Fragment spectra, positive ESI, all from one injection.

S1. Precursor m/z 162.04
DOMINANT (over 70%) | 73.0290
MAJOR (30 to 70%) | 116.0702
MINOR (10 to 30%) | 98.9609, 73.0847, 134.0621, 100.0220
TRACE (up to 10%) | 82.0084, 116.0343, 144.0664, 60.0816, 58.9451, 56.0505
Fragments with one fitting formula: 116.0343 C4H6NO3+. Eluted at 226 s.

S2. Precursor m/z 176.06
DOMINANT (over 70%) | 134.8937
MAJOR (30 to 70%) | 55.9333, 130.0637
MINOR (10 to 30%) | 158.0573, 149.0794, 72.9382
Reads as inorganic or metal-containing ion. This scan alone may not settle the call. (p = 0.78). Eluted at 226 s.

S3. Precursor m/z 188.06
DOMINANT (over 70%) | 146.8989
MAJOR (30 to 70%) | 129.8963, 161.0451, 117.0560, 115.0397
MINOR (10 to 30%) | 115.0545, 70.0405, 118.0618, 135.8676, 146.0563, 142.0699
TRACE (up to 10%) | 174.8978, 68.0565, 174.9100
Reads as inorganic or metal-containing ion. This scan alone may not settle the call. (p = 0.78). Eluted at 226 s.

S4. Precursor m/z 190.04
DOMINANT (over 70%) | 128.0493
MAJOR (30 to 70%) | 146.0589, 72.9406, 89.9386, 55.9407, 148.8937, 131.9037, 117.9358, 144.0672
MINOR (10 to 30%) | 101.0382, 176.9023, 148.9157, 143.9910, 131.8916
Reads as inorganic or metal-containing ion. This scan alone may not settle the call. (p = 0.78). Eluted at 226 s.

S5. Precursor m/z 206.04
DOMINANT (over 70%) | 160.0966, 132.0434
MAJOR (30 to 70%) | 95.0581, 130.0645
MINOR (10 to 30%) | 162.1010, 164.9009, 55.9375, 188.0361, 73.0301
Not annotated. Eluted at 226 s.

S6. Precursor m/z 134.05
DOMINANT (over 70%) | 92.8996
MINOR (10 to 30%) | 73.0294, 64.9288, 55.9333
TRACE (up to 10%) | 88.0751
Reads as inorganic or metal-containing ion. This scan alone may not settle the call. (p = 0.78). Eluted at 226 s.

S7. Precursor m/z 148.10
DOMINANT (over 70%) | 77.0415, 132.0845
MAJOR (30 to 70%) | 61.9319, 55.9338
Reads as inorganic or metal-containing ion. This scan alone may not settle the call. (p = 0.78). Eluted at 226 s.

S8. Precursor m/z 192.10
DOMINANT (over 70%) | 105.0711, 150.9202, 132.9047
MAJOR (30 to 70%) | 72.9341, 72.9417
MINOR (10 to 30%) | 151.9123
Reads as inorganic or metal-containing ion. This scan alone may not settle the call. (p = 0.78). Eluted at 226 s.

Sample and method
Source: Mus musculus
MS platform: ABI Sciex 5600 TripleTOF
Preparation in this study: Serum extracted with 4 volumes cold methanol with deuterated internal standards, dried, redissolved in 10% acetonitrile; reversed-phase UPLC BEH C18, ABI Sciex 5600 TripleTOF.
Material: serum
Genotype: Ahr heterozygous (Ahr+/-)
Treatment: none (chow diet)
Sample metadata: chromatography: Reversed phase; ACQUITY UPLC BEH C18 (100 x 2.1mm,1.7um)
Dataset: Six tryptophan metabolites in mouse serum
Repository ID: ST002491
